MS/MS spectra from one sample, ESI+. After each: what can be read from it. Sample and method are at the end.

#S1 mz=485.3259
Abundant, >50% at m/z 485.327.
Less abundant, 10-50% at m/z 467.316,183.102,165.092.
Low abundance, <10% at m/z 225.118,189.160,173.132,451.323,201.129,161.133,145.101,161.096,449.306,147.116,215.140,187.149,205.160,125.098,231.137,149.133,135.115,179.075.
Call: The ion is C30H45O5+. It comes off at 5.4 min.

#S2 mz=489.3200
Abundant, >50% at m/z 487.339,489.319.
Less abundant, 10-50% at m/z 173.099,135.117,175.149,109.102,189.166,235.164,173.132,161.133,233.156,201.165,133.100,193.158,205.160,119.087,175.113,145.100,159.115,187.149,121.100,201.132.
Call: Best ion formula, uncertain: C29H45O6+. It comes off at 5.1 min.

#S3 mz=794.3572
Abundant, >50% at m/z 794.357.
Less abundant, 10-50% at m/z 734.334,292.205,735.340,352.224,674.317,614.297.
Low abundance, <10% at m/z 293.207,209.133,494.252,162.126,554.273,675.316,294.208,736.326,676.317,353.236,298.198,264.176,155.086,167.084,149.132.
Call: Mass differences fit C2H4O2 to 734.334, C6H12O6 to 614.297. Low-mass fragments fit 149.132 C11H17+. It comes off at 5.8 min.

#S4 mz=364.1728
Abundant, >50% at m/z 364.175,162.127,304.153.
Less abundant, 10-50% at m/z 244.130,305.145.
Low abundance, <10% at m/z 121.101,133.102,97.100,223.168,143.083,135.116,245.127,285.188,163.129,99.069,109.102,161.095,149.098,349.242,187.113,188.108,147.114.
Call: Best ion formula, uncertain: C17H27NNaO6+. Confidence 0.69. It comes off at 4.8 min.
Annotated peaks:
- 364.175: C17H27NNaO6+ precursor
- 244.130: C13H19NNaO2+
- 223.168: C14H23O2+
- 162.127: C11H16N+
- 133.102: C10H13+
- 121.101: C9H13+
- 109.102: C8H13+
- 97.100: C7H13+

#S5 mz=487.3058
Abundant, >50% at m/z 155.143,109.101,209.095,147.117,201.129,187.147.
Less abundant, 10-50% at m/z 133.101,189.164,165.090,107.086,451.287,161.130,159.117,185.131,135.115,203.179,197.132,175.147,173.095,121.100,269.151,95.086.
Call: Best ion formula, uncertain: C29H43O6+. A better scan would help confirm this. Confidence 0.88. It comes off at 5.1 min.
Annotated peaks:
- 209.095: C15H13O+
- 203.179: C15H23+
- 197.132: C15H17+
- 189.164: C14H21+
- 175.147: C13H19+
- 173.095: C12H13O+
- 159.117: C12H15+
- 155.143: C10H19O+
- 147.117: C11H15+
- 133.101: C10H13+
- 121.100: C9H13+
- 109.101: C8H13+
- 107.086: C8H11+
- 95.086: C7H11+

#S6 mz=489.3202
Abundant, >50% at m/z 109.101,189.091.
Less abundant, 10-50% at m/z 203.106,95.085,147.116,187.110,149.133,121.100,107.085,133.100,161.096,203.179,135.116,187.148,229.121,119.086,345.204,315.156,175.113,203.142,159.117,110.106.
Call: Best ion formula, uncertain: C29H45O6+. A better scan would help confirm this. Confidence 0.86. It comes off at 5.0 min.
Annotated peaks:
- 345.204: C21H29O4+
- 203.179: C15H23+
- 203.142: C14H19O+
- 203.106: C13H15O2+
- 189.091: C12H13O2+
- 187.148: C14H19+
- 161.096: C11H13O+
- 159.117: C12H15+
- 149.133: C11H17+
- 147.116: C11H15+
- 135.116: C10H15+
- 119.086: C9H11+
- 109.101: C8H13+
- 107.085: C8H11+
- 95.085: C7H11+
Candidates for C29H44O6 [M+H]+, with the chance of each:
- CC(=O)OC1CC(=O)OC(C)(C)C2CCC3(C)C(CCC4C(C5(C)CCC(=O)O5)CCC43C)C12C, p=11%
- other, p=89%

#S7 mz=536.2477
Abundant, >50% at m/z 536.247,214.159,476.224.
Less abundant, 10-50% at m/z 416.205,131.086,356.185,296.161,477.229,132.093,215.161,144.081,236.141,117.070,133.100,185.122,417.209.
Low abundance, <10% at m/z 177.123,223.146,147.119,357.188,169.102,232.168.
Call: Mass differences fit C6H12O6 to 356.185. Low-mass fragments fit 169.102 C13H13+, 144.081 C10H10N+, 131.086 C10H11+, 117.070 C9H9+. It comes off at 5.3 min.

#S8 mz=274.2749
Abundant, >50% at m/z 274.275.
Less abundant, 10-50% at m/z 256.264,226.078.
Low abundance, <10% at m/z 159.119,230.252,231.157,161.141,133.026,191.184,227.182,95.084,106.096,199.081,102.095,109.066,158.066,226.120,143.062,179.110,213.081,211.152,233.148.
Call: The ion is C16H36NO2+. A better scan would help confirm this. It comes off at 5.0 min.

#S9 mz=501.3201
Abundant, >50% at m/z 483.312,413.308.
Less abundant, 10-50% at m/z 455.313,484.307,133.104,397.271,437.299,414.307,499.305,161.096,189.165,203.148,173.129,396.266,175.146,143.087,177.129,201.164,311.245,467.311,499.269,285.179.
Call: The ion is C30H45O6+. It comes off at 5.5 min.

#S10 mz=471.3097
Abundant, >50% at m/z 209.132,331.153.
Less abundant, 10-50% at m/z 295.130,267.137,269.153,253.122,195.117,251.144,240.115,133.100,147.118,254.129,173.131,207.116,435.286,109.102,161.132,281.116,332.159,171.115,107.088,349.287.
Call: The ion is C29H43O5+. A better scan would help confirm this. Confidence 0.95. It comes off at 5.1 min.
Annotated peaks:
- 349.287: C26H37+
- 331.153: C19H23O5+
- 269.153: C18H21O2+
- 267.137: C18H19O2+
- 254.129: C17H18O2+•
- 253.122: C17H17O2+
- 251.144: C18H19O+
- 240.115: C16H16O2+•
- 209.132: C16H17+
- 207.116: C16H15+
- 195.117: C15H15+
- 161.132: C12H17+
- 147.118: C11H15+
- 109.102: C8H13+
Candidates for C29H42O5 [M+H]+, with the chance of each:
- C=C1CCC23CCC4(C)C5(C)CCC6C(C)(CO)C(O)CCC6(C)C5C5OC5C4(OC2=O)C3C1, p=17%
- other, p=83%

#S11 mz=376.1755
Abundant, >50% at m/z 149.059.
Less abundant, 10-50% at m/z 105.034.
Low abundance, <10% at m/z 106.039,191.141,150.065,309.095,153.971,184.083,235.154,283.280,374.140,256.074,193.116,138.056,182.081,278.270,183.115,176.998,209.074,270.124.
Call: Best ion formula, uncertain: C20H26NO6+. A better scan would help confirm this. Confidence 0.79. It comes off at 5.6 min.
Annotated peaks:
- 182.081: C9H12NO3+
- 149.059: C9H9O2+
- 105.034: C7H5O+
Candidates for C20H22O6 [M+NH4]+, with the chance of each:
- Triethylene glycol dibenzoate, O=C(OCCOCCOCCOC(=O)c1ccccc1)c1ccccc1, p=31%
- other, p=69%

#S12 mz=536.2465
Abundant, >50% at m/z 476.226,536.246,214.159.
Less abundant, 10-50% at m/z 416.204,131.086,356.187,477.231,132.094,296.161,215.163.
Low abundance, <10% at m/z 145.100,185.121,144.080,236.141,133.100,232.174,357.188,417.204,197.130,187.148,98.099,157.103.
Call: Mass differences fit C2H4O2 to 476.226. Low-mass fragments fit 144.080 C10H10N+, 133.100 C10H13+, 131.086 C10H11+. It comes off at 5.2 min.

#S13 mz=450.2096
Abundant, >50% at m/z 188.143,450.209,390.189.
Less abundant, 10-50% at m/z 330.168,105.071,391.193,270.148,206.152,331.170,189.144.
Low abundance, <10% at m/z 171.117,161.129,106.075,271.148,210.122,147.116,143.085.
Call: Mass differences fit C2H4O2 to 390.189, C6H12O6 to 270.148. Low-mass fragments fit 171.117 C13H15+, 105.071 C8H9+. It comes off at 5.0 min.

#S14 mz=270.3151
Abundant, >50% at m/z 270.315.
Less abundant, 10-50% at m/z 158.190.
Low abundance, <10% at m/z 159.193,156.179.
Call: The ion is C18H40N+. Likely class: Organonitrogen compounds. A better scan would help confirm this. Confidence 0.95. It comes off at 5.8 min.
Annotated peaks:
- 270.315: C18H40N+ precursor
- 158.190: C10H24N+

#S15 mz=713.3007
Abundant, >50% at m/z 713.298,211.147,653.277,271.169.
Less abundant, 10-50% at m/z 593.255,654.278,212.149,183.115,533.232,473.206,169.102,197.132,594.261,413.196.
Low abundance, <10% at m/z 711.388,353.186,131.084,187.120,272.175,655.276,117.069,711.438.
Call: Best ion formula, uncertain: C32H50NaO16+. A better scan would help confirm this. Confidence 0.78. It comes off at 5.4 min.
Annotated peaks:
- 713.298: C32H50NaO16+ precursor
- 653.277: C30H46NaO14+
- 593.255: C28H42NaO12+
- 271.169: C18H23O2+
- 211.147: C16H19+
- 197.132: C15H17+
- 131.084: C10H11+
- 117.069: C9H9+

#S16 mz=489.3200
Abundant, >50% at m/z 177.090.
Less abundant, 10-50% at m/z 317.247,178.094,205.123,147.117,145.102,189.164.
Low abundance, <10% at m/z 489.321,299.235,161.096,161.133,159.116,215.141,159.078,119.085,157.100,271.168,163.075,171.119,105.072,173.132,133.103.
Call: Best ion formula, uncertain: C29H45O6+. A better scan would help confirm this. Confidence 0.84. It comes off at 4.8 min.
Annotated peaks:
- 489.321: C29H45O6+ precursor
- 317.247: C21H33O2+
- 299.235: C21H31O+
- 271.168: C18H23O2+
- 189.164: C14H21+
- 177.090: C11H13O2+
- 173.132: C13H17+
- 163.075: C10H11O2+
- 161.133: C12H17+
- 161.096: C11H13O+
- 159.116: C12H15+
- 157.100: C12H13+
- 147.117: C11H15+
- 119.085: C9H11+

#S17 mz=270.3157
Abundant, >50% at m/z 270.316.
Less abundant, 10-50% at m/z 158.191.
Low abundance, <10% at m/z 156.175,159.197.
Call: Likely Dimethyldioctylammonium, CCCCCCCC[N+](C)(C)CCCCCCCC (C18H40N, [M]+). Likely class: Organonitrogen compounds. Confidence 0.82. It comes off at 5.7 min.
Annotated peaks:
- 270.316: C18H40N+ precursor
- 158.191: C10H24N+
- 156.175: C10H22N+
Candidates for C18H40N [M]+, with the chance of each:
- Dimethyldioctylammonium, CCCCCCCC[N+](C)(C)CCCCCCCC, p=82%
- other, p=18%

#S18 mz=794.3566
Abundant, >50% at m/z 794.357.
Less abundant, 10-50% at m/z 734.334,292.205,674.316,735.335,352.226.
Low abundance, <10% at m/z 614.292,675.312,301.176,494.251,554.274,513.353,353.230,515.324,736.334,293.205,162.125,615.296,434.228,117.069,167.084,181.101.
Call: Mass differences fit C2H4O2 to 734.334, C6H12O6 to 614.292. Low-mass fragments fit 117.069 C9H9+. It comes off at 5.7 min.

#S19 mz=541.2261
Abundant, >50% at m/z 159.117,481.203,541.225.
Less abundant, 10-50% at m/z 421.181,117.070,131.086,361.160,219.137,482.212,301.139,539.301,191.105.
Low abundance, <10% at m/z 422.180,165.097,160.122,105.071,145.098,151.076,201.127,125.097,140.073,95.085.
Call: Best ion formula, uncertain: C24H38NaO12+. A better scan would help confirm this. Confidence 0.74. It comes off at 5.0 min.
Annotated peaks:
- 541.225: C24H38NaO12+ precursor
- 482.212: C22H35NaO10+•
- 481.203: C22H34NaO10+
- 421.181: C20H30NaO8+
- 219.137: C14H19O2+
- 201.127: C14H17O+
- 159.117: C12H15+
- 151.076: C9H11O2+
- 131.086: C10H11+
- 117.070: C9H9+
- 95.085: C7H11+

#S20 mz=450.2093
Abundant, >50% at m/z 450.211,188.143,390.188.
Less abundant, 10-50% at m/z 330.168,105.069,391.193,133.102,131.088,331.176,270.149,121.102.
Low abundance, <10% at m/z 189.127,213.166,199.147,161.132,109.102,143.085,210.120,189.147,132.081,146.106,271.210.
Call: Best ion formula, uncertain: C21H33NNaO8+. Confidence 0.58. It comes off at 5.0 min.
Annotated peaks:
- 450.211: C21H33NNaO8+ precursor
- 390.188: C19H29NNaO6+
- 331.176: C16H27O7+
- 330.168: C17H25NNaO4+
- 189.127: C13H17O+
- 188.143: C13H18N+
- 161.132: C12H17+
- 143.085: C11H11+
- 133.102: C10H13+
- 132.081: C9H10N+
- 121.102: C9H13+

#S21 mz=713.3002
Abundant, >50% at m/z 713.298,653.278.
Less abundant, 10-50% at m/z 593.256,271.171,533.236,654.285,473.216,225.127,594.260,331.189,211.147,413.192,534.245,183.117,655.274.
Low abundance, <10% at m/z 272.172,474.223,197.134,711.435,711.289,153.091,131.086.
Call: Best ion formula, uncertain: C32H50NaO16+. A better scan would help confirm this. Confidence 0.81. It comes off at 5.4 min.
Annotated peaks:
- 713.298: C32H50NaO16+ precursor
- 653.278: C30H46NaO14+
- 534.245: C26H39NaO10+•
- 533.236: C26H38NaO10+
- 473.216: C24H34NaO8+
- 413.192: C22H30NaO6+
- 225.127: C16H17O+
- 211.147: C16H19+
- 183.117: C14H15+
- 153.091: C9H13O2+
- 131.086: C10H11+

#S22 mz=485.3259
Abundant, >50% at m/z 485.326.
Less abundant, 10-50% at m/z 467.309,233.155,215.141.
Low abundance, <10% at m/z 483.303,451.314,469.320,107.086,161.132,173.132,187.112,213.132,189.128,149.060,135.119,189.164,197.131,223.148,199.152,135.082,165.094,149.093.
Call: Best ion formula, uncertain: C30H45O5+. It comes off at 5.8 min.

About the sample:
Species: Atta texana
Mass spectrometer: maXis
Method: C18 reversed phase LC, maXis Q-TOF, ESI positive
Extract: dichloromethane-methanol (2:1)
Material: fungus garden
Setting: fungus garden layer C
Study: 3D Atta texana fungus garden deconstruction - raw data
Keywords: Atta texana, Fungus-growing Atta texana
Accession: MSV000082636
